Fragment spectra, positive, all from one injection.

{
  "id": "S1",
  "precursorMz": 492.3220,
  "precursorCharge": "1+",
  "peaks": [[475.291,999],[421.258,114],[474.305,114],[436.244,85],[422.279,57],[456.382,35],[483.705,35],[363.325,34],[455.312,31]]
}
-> Ion formula probably C28H47NO4P+. Another ion of the same compound would help confirm this. RT 922 s.

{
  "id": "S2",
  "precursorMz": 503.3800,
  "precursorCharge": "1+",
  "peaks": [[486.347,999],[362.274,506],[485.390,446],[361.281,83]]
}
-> Ion formula probably C30H51N2O4+. This scan alone may not settle the call. RT 930 s.

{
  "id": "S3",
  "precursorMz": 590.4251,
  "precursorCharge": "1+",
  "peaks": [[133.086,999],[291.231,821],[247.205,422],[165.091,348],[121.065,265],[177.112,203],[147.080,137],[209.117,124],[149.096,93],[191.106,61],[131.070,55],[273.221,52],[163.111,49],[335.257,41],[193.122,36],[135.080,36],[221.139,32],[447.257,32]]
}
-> Tentatively CCCCCCCCCc1ccc(OCCOCCOCCOCCOCCOCCOCCOCCO)cc1 or a related isomer (C31H56O9, [M+NH4]+). RT 931 s.
Possible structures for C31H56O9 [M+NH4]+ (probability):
CCCCCCCCCc1ccc(OCCOCCOCCOCCOCCOCCOCCOCCO)cc1, p=0.26
CCCCCCC(C)(C)c1ccc(OCCOCCOCCOCCOCCOCCOCCOCCO)cc1, p=0.06
CCC(C)CCC(CC)c1ccc(OCCOCCOCCOCCOCCOCCOCCOCCO)cc1, p=0.04
CCCCC(CCCC)c1ccc(OCCOCCOCCOCCOCCOCCOCCOCCO)cc1, p=0.04
CCCCCC(C)(CC)c1ccc(OCCOCCOCCOCCOCCOCCOCCOCCO)cc1, p=0.03
none of these, p=0.57

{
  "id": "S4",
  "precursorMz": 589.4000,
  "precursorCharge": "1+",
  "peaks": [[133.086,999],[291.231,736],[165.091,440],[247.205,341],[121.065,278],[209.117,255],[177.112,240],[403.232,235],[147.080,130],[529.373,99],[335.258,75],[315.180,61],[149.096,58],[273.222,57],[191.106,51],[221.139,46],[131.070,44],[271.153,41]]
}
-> Ion formula probably C30H57N2O9+. This scan alone may not settle the call. RT 932 s.

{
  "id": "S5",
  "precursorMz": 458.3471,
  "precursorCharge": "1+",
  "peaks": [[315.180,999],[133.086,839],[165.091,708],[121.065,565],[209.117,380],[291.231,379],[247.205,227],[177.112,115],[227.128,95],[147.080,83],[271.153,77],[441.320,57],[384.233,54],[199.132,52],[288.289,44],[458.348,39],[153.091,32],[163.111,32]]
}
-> Tentatively CCCCCCC(C)(C)c1ccc(OCCOCCOCCOCCOCCO)cc1 or a related isomer (C25H44O6, [M+NH4]+). RT 935 s.
Possible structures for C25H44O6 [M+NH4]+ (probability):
CCCCCCC(C)(C)c1ccc(OCCOCCOCCOCCOCCO)cc1, p=0.26
CCCCCCCCCc1ccc(OCCOCCOCCOCCOCCO)cc1, p=0.11
CCCCCC(C)(CC)c1ccc(OCCOCCOCCOCCOCCO)cc1, p=0.04
CCC(C)CCC(CC)c1ccc(OCCOCCOCCOCCOCCO)cc1, p=0.04
none of these, p=0.55

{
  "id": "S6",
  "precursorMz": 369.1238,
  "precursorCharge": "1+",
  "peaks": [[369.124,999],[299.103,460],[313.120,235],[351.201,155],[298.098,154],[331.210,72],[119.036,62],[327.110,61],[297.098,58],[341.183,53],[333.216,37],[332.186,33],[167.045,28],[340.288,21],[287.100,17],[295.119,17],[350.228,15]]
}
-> Composition C21H22O4P+; not identified further. This scan alone may not settle the call. RT 940 s.

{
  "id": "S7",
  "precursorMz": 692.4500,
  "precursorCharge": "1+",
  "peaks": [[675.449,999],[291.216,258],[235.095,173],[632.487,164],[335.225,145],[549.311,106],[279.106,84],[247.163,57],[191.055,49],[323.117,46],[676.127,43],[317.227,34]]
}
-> Formula candidates: C37H67NNaO7S+, score 0.10. RT 941 s.

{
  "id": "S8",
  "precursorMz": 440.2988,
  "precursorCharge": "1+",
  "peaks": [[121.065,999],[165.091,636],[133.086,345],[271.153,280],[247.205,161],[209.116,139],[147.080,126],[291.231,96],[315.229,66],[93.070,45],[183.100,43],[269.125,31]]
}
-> By mass alone: 121.065 C8H9O+. Formula candidates: C24H42NO6+, score 0.69. RT 944 s.

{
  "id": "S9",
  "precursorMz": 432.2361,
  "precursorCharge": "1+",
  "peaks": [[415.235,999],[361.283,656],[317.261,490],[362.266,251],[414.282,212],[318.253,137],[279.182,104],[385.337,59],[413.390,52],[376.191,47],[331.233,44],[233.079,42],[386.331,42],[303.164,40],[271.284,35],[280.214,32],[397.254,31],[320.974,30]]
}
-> Ion formula probably C24H34NO6+. This scan alone may not settle the call. Some main peaks are unassigned, so the spectrum may be mixed. RT 944 s.

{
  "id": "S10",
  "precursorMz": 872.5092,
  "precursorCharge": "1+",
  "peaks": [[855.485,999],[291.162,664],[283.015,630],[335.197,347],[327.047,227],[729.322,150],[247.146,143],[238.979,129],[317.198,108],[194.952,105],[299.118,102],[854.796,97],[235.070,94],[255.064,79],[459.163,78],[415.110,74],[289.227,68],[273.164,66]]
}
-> Precursor loses NH3 to 855.485. Ion formula probably C44H70N7O11+. RT 945 s.

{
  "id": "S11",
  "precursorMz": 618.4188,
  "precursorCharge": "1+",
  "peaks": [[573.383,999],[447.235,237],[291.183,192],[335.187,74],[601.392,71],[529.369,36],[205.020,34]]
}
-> Composition C32H60NO10+; not identified further. This scan alone may not settle the call. RT 950 s.

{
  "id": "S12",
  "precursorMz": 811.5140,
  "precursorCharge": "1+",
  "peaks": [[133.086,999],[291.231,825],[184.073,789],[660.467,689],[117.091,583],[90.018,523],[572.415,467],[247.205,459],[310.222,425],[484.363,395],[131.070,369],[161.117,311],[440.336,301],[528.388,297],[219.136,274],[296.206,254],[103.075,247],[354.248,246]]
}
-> By mass alone: 131.070 C6H11O3+, 117.091 C6H13O2+. RT 955 s.

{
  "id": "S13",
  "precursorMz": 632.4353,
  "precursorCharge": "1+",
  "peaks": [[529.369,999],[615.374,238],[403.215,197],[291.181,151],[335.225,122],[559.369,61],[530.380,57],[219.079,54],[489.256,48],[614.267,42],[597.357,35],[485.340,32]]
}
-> Ion formula probably C33H62NO10+. This scan alone may not settle the call. RT 963 s.

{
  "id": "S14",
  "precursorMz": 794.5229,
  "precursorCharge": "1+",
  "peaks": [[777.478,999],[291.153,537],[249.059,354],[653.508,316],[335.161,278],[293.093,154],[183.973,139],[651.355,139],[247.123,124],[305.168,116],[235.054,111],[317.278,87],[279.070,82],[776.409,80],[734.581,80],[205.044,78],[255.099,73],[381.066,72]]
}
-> Composition C40H76NO14+; not identified further. This scan alone may not settle the call. Some main peaks are unassigned, so the spectrum may be mixed. RT 963 s.

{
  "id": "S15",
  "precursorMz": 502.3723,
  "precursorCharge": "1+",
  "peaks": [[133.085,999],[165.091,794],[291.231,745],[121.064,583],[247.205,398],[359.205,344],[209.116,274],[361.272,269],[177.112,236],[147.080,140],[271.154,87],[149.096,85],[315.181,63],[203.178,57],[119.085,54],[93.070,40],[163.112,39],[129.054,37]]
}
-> Tentatively CCCCCCCCCc1ccc(OCCOCCOCCOCCOCCOCCO)cc1 or a related isomer (C27H48O7, [M+NH4]+). RT 965 s.
Possible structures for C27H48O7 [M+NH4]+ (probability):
CCCCCCCCCc1ccc(OCCOCCOCCOCCOCCOCCO)cc1, p=0.37
CCCCCCC(C)(C)c1ccc(OCCOCCOCCOCCOCCOCCO)cc1, p=0.29
CCC(C)CCC(CC)c1ccc(OCCOCCOCCOCCOCCOCCO)cc1, p=0.04
none of these, p=0.30

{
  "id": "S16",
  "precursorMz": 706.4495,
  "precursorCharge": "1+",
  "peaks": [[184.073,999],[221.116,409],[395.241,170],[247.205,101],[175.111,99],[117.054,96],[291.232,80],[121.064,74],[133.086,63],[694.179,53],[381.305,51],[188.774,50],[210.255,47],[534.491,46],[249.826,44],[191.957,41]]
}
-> By mass alone: 133.086 C6H13O3+, 117.054 C5H9O3+. Formula candidates: C39H64NO10+, score 0.62. RT 966 s.

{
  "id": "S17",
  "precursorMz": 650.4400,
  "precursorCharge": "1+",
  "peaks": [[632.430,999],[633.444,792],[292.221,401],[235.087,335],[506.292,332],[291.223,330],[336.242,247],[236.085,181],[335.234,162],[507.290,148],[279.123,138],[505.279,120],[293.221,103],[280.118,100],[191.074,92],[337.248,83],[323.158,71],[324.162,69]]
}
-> Precursor loses H2O to 632.430. Ion formula probably C40H60NO6+. This scan alone may not settle the call. RT 967 s.

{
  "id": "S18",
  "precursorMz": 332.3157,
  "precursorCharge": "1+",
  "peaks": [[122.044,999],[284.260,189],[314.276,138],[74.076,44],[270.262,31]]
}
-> Ion formula probably C19H42NO3+. This scan alone may not settle the call. Some main peaks are unassigned, so the spectrum may be mixed. RT 970 s.

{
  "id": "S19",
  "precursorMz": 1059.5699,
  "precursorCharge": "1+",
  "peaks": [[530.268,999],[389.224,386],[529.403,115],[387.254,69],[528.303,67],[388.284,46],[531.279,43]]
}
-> Ion formula probably C52H89N2O16P2+. Another ion of the same compound would help confirm this. Some main peaks are unassigned, so the spectrum may be mixed. RT 972 s.

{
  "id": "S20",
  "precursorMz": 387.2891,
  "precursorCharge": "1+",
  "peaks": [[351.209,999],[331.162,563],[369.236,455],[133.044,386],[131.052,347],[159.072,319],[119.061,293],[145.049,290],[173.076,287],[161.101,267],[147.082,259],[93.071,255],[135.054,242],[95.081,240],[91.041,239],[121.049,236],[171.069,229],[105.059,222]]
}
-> Ion formula probably C25H39O3+. This scan alone may not settle the call. Some main peaks are unassigned, so the spectrum may be mixed. RT 973 s.

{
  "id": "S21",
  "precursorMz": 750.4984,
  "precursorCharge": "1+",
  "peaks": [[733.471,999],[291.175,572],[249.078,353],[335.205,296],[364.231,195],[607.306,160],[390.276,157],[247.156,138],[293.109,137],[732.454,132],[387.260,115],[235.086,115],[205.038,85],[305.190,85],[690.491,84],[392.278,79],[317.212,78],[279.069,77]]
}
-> Precursor loses NH3 to 733.471. Composition C38H72NO13+; not identified further. Class: Phenol ethers. This scan alone may not settle the call. RT 975 s.

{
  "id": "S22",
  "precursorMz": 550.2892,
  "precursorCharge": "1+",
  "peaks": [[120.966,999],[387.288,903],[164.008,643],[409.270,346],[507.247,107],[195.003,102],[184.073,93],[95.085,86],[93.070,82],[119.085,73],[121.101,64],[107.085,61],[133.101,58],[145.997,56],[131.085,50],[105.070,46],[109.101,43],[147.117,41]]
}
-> Precursor loses C2H8NO4P to 409.270. Composition C27H46NNaO7P+; not identified further. RT 976 s.

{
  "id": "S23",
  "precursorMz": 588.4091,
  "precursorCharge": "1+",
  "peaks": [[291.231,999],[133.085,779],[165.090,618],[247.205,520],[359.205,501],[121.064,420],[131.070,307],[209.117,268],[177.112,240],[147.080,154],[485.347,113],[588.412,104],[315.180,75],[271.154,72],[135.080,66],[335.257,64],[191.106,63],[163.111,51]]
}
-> Ion C31H58NO9+, likely [M+NH4]+ of C31H54O9; structure open. RT 981 s.
Possible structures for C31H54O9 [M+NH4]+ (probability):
CCCCCCCCCc1ccc(OCCOCCOCCOCCOCCOCCOCCC(=O)OC)cc1, p=0.48
CCCCCCCCCc1ccc(OCCOCCOCCOCCOCCOCCOCCCC(=O)O)cc1, p=0.15
none of these, p=0.37

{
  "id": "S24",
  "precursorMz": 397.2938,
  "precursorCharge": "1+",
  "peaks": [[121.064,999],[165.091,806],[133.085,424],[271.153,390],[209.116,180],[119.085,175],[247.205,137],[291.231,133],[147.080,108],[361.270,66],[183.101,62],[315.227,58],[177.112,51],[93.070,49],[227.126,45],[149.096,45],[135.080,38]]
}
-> Tentatively nonoxynol 4, CCCCCCCCCc1ccc(OCCOCCOCCOCCO)cc1 or a related isomer (C23H40O5, [M+H]+). RT 984 s.
Possible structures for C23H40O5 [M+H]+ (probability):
nonoxynol 4, CCCCCCCCCc1ccc(OCCOCCOCCOCCO)cc1, p=0.08
CCCCCCC(C)(C)c1ccc(OCCOCCOCCOCCO)cc1, p=0.06
none of these, p=0.86

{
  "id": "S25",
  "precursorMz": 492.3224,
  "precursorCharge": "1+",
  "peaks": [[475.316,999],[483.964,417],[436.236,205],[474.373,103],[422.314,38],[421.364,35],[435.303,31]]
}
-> Ion formula probably C28H47NO4P+. Another ion of the same compound would help confirm this. Some main peaks are unassigned, so the spectrum may be mixed. RT 986 s.

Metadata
Organism or sample type: Homo sapiens
MS platform: LTQ Orbitrap Velos
Study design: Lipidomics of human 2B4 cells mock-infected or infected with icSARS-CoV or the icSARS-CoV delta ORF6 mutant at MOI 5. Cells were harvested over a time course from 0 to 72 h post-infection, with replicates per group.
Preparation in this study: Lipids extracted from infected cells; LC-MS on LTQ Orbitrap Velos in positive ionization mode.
Run details: method: lipidomics, positive ionization, LTQ Orbitrap Velos; time: 36 h post-infection; strain: 2B4; treatment: icSARS-CoV infection; material: cells; dose: MOI 5
Title: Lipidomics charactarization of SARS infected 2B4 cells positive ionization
Tags: proteomics
